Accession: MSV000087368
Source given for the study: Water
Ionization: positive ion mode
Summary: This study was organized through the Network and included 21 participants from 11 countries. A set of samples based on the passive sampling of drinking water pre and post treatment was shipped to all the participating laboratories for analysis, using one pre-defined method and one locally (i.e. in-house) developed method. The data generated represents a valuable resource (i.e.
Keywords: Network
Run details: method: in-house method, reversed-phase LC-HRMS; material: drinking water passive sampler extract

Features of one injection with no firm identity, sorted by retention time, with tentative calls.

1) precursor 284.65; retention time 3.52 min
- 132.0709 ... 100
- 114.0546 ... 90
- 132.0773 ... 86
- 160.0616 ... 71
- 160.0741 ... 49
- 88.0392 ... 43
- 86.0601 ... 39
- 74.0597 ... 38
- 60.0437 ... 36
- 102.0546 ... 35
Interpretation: Small ions: 74.0597 C3H8NO+.

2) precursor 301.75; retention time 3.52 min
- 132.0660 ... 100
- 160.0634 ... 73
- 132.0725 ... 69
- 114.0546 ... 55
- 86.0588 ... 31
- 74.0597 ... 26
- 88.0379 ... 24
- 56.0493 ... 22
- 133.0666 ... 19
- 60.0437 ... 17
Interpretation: Small ions: 74.0597 C3H8NO+, 56.0493 C3H6N+.

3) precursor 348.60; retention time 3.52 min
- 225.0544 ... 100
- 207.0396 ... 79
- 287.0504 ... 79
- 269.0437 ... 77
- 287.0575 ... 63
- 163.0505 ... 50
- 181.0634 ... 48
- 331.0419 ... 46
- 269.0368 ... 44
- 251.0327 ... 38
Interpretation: No annotation.
